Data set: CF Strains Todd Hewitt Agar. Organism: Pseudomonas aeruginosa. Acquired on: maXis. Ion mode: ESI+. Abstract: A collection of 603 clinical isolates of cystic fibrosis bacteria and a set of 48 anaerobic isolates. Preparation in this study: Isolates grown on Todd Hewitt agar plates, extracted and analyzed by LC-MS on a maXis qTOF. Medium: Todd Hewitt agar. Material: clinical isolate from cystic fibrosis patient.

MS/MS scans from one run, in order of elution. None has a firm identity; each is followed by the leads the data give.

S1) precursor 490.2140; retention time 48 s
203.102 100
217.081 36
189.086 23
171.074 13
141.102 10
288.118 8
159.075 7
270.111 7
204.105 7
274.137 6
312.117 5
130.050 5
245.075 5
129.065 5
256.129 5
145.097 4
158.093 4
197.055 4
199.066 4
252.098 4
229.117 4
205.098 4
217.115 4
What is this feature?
Best ion formula, uncertain: C19H32N5O10+. (p = 0.69).
Annotated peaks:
- 129.065 = C5H9N2O2+
- 130.050 = C5H8NO3+
- 141.102 = C7H13N2O+
- 145.097 = C6H13N2O2+
- 159.075 = C6H11N2O3+
- 189.086 = C7H13N2O4+
- 197.055 = C8H9N2O4+
- 203.102 = C8H15N2O4+
- 217.081 = C8H13N2O5+
- 229.117 = C10H17N2O4+
- 252.098 = C11H14N3O4+
- 256.129 = C11H18N3O4+
- 270.111 = C16H16NO3+
- 274.137 = C11H20N3O5+
- 288.118 = C11H18N3O6+
- 312.117 = C13H18N3O6+

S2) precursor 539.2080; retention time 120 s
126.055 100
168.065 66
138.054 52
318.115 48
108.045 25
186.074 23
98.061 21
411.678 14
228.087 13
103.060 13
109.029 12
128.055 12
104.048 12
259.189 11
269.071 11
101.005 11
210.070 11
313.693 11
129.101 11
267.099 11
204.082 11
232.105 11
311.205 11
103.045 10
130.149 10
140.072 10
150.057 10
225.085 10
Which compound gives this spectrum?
Likely (DAG)(NAM)-None, CC(=O)NC1C(OC2C(CO)OC(O)C(NC(C)=O)C2OC(C)C(=O)O)OC(COC(C)=O)C(O)C1O or a close isomer (C21H34N2O14, [M+H]+). Class: Organooxygen compounds. (p = 0.82).
Ranked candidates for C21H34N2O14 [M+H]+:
- (DAG)(NAM)-None, CC(=O)NC1C(OC2C(CO)OC(O)C(NC(C)=O)C2OC(C)C(=O)O)OC(COC(C)=O)C(O)C1O 0.08
- (NAG)(DAM)-None, CC(=O)NC1C(OC2C(COC(C)=O)OC(O)C(NC(C)=O)C2OC(C)C(=O)O)OC(CO)C(O)C1O 0.08
- not listed 0.84
Annotated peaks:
- 98.061 = C5H8NO+
- 104.048 = C7H6N+
- 109.029 = C6H5O2+
- 126.055 = C6H8NO2+
- 129.101 = C6H13N2O+
- 138.054 = C7H8NO2+
- 168.065 = C8H10NO3+
- 225.085 = C10H13N2O4+
- 228.087 = C10H14NO5+
- 259.189 = C14H27O4+
- 311.205 = C14H31O7+

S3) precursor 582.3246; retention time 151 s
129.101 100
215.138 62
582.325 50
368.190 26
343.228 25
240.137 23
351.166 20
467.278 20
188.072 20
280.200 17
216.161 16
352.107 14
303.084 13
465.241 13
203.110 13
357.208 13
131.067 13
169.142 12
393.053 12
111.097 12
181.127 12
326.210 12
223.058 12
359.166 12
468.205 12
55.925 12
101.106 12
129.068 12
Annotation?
Ion C26H44N7O8+, likely [M+H]+ of C26H43N7O8; structure open. Class: Polypeptides. This scan alone may not settle the call. (p = 0.90).
Annotated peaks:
- 101.106 = C5H13N2+
- 129.101 = C6H13N2O+
- 215.138 = C10H19N2O3+
- 240.137 = C16H18NO+
- 280.200 = C15H26N3O2+
- 351.166 = C16H23N4O5+
- 465.241 = C21H33N6O6+
- 468.205 = C20H30N5O8+
- 582.325 = C26H44N7O8+ precursor

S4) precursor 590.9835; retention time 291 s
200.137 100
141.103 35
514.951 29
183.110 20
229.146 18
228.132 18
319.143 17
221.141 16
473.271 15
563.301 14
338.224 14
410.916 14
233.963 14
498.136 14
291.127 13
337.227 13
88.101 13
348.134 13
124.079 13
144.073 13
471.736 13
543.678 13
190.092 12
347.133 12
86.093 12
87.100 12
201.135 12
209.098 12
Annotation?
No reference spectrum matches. No formula scored well. Losses from the precursor: C6H12O6 to 410.916. Small ions: 141.103 C7H13N2O+.

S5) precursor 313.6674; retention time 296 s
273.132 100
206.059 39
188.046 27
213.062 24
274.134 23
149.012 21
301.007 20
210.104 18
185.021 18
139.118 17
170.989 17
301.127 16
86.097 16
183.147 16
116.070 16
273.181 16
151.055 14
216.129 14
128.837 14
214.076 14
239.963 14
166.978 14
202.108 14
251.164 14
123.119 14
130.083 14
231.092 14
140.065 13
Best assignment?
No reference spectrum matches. No formula scored well. Small ions: 86.097 C5H12N+.

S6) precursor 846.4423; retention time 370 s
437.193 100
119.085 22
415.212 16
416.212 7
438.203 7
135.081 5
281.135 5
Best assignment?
Best ion formula, uncertain: C48H64NO12+. This ion alone may not settle the call. (p = 0.68).
Annotated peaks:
- 119.085 = C9H11+
- 135.081 = C9H11O+
- 415.212 = C24H31O6+
- 437.193 = C26H29O6+
- 438.203 = C29H28NO3+

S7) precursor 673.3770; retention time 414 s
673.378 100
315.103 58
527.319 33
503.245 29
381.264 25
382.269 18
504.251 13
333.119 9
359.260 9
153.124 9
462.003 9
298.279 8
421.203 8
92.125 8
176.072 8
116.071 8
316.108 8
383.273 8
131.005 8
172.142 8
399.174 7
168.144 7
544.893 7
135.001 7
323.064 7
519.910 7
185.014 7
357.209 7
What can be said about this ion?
Ion C32H58NaO13+, likely [M+Na]+ of C32H58O13; structure open. (p = 0.73).
Ranked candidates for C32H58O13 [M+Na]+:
- Rha-Rha-C10-C10, CCCCCCCC(CC(=O)O)OC(=O)CC(CCCCCCC)OC1OC(C)C(O)C(O)C1OC1OC(C)C(O)C(O)C1O 0.38
- CCCCCCCC(CC(=O)O)OC(=O)CC(CCCCCCC)OC1OC(C)C(O)C(OC2OC(C)C(O)C(O)C2O)C1O 0.09
- CCCCCC(C)C(CC(=O)O)OC(=O)CC(OC1OC(C)C(O)C(O)C1OC1OC(C)C(O)C(O)C1O)C(C)CCCCC 0.07
- not listed 0.46
Annotated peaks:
- 153.124 = C8H18NaO+
- 333.119 = C14H21O9+
- 357.209 = C15H33O9+
- 359.260 = C23H35O3+
- 381.264 = C22H37O5+
- 673.378 = C32H58NaO13+ precursor

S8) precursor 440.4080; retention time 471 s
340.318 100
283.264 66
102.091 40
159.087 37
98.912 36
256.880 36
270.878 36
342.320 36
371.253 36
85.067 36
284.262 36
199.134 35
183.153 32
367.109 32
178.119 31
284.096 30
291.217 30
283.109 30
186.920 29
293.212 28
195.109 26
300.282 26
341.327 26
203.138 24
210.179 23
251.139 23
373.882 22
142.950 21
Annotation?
Best ion formula, uncertain: C27H54NO3+. This scan alone may not settle the call. Much of the strong signal is not assigned to this ion.

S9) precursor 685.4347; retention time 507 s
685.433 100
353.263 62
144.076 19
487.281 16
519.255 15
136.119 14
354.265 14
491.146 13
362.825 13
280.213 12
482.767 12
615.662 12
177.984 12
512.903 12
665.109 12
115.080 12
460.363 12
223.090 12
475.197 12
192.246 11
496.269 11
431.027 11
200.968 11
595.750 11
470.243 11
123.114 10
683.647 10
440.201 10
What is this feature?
Composition C42H63NaO4P+; not identified further. This ion alone may not settle the call.

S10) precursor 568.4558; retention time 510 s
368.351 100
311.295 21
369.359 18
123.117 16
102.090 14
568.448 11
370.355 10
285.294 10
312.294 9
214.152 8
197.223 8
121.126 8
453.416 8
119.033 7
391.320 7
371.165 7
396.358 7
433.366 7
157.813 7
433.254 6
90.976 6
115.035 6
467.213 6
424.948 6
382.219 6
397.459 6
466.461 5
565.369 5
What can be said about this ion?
Ion C33H62NO6+, likely [M+H]+ of C33H61NO6; structure open. This scan alone may not settle the call. (p = 0.82).
Ranked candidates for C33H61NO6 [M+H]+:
- CCCCCCCCCCCCCCCCCC(=O)OCCN1C(C)(C)CC(OC(=O)CCC(=O)O)CC1(C)C (in silico) 0.18
- not listed 0.82
Annotated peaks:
- 102.090 = C5H12NO+
- 119.033 = C4H7O4+
- 123.117 = C9H15+
- 311.295 = C20H39O2+
- 368.351 = C23H46NO2+
- 391.320 = C25H43O3+
- 433.366 = C28H49O3+
- 466.461 = C30H60NO2+

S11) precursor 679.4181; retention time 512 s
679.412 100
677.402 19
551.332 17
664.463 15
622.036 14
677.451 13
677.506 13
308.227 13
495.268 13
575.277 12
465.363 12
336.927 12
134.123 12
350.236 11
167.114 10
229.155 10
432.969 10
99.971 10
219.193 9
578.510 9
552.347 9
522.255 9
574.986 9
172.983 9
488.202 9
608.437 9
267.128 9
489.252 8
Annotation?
Best ion formula, uncertain: C39H60NaO8+. This ion alone may not settle the call.

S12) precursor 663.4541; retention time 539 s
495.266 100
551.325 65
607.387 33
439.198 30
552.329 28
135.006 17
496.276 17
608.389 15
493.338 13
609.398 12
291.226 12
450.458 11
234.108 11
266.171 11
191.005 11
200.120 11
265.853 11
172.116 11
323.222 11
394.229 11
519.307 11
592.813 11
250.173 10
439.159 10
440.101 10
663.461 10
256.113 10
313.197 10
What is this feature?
Tentatively Tris(2,4-di-tert-butylphenyl)phosphate, CC(C)(C)c1ccc(OP(=O)(Oc2ccc(C(C)(C)C)cc2C(C)(C)C)Oc2ccc(C(C)(C)C)cc2C(C)(C)C)c(C(C)(C)C)c1 (C42H63O4P, [M+H]+). (p = 0.52).
Ranked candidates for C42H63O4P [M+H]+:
- Tris(2,4-di-tert-butylphenyl)phosphate, CC(C)(C)c1ccc(OP(=O)(Oc2ccc(C(C)(C)C)cc2C(C)(C)C)Oc2ccc(C(C)(C)C)cc2C(C)(C)C)c(C(C)(C)C)c1 0.52
- tris(2,6-ditert-butylphenyl) phosphate, CC(C)(C)c1cccc(C(C)(C)C)c1OP(=O)(Oc1c(C(C)(C)C)cccc1C(C)(C)C)Oc1c(C(C)(C)C)cccc1C(C)(C)C 0.03
- tris(3,5-ditert-butylphenyl) phosphate, CC(C)(C)c1cc(OP(=O)(Oc2cc(C(C)(C)C)cc(C(C)(C)C)c2)Oc2cc(C(C)(C)C)cc(C(C)(C)C)c2)cc(C(C)(C)C)c1 0.03
- not listed 0.42
Annotated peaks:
- 439.198 = C26H32O4P+
- 495.266 = C30H40O4P+
- 551.325 = C34H48O4P+
- 607.387 = C38H56O4P+ (loss of C4H8)

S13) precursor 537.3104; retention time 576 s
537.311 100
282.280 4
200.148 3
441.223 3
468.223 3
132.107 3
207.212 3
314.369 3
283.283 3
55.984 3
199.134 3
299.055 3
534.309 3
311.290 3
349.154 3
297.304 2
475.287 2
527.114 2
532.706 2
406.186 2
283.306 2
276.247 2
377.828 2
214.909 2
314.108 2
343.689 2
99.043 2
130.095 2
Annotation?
Best ion formula, uncertain: C31H47NaO4P+. This ion alone may not settle the call.

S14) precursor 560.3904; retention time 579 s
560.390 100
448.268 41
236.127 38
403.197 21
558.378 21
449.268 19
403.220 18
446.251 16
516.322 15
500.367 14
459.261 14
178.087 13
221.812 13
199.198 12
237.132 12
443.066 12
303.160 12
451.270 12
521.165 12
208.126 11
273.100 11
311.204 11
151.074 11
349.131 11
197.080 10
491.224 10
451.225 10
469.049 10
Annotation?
Best ion formula, uncertain: C31H55NNaO6+. This scan alone may not settle the call.

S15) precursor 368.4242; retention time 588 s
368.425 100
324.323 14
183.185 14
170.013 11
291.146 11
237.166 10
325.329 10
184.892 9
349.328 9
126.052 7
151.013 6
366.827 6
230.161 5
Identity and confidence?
Best ion formula, uncertain: C25H54N+. This scan alone may not settle the call.

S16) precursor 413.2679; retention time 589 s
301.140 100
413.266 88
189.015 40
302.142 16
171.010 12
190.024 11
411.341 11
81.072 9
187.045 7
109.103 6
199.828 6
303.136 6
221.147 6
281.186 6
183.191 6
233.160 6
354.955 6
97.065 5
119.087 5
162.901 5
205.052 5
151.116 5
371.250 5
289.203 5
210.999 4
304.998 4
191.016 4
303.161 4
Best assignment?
Tentatively Dioctyl Phthalate, CCCCCCCCOC(=O)c1ccccc1C(=O)OCCCCCCCC or a related isomer (C24H38O4, [M+Na]+). Class: Benzene and substituted derivatives. (p = 0.56).
Ranked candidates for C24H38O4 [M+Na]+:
- Dioctyl Phthalate, CCCCCCCCOC(=O)c1ccccc1C(=O)OCCCCCCCC 0.35
- Diisooctyl phthalate, CC(C)CCCCCOC(=O)c1ccccc1C(=O)OCCCCCC(C)C 0.27
- CCCCCCC(C)OC(=O)c1ccccc1C(=O)OC(C)CCCCCC 0.05
- not listed 0.33
Annotated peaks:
- 97.065 = C6H9O+
- 189.015 = C8H6NaO4+
- 281.186 = C18H26NaO+
- 301.140 = C16H22NaO4+
- 413.266 = C24H38NaO4+ precursor

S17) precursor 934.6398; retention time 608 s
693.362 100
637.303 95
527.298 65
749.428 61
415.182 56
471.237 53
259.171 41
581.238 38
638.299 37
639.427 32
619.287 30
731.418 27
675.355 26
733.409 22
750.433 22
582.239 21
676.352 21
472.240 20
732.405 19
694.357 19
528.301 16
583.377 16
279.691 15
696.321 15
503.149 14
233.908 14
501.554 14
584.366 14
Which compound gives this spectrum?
Best ion formula, uncertain: C56H88NO10+. This ion alone may not settle the call. (p = 0.79).
Annotated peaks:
- 259.171 = C17H23O2+
- 471.237 = C27H35O7+
- 527.298 = C31H43O7+
- 581.238 = C32H37O10+
- 583.377 = C39H51O4+
- 637.303 = C36H45O10+
- 639.427 = C39H59O7+
- 693.362 = C40H53O10+
- 694.357 = C39H52NO10+
- 749.428 = C44H61O10+

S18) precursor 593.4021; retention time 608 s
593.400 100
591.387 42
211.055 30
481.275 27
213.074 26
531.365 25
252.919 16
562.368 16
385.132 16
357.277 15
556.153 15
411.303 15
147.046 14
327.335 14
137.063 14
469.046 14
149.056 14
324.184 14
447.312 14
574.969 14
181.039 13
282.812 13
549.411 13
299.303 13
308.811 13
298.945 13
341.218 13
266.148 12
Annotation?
Best ion formula, uncertain: C32H58NaO8+. This scan alone may not settle the call.

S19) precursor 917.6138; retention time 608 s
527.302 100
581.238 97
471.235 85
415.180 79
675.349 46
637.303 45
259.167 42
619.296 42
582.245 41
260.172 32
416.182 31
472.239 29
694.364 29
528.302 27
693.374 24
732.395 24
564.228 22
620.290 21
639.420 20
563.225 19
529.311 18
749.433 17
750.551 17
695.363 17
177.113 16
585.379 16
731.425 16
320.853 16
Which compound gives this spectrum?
Tentatively CC(C)(C)c1cc(CCC(=O)OCC(CO)(COC(=O)CCc2cc(C(C)(C)C)c(O)c(C(C)(C)C)c2)COC(=O)CCc2cc(C(C)(C)C)c(O)c(C(C)(C)C)c2)cc(C(C)(C)C)c1O (C56H84O10, [M+H]+). This scan alone may not settle the call. (p = 0.68).
Ranked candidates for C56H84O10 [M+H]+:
- CC(C)(C)c1cc(CCC(=O)OCC(CO)(COC(=O)CCc2cc(C(C)(C)C)c(O)c(C(C)(C)C)c2)COC(=O)CCc2cc(C(C)(C)C)c(O)c(C(C)(C)C)c2)cc(C(C)(C)C)c1O 0.68
- not listed 0.32
Annotated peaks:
- 259.167 = C17H23O2+
- 471.235 = C27H35O7+
- 527.302 = C31H43O7+
- 529.311 = C31H45O7+
- 563.225 = C32H35O9+
- 581.238 = C32H37O10+
- 585.379 = C35H53O7+
- 637.303 = C36H45O10+
- 639.420 = C39H59O7+
- 675.349 = C40H51O9+
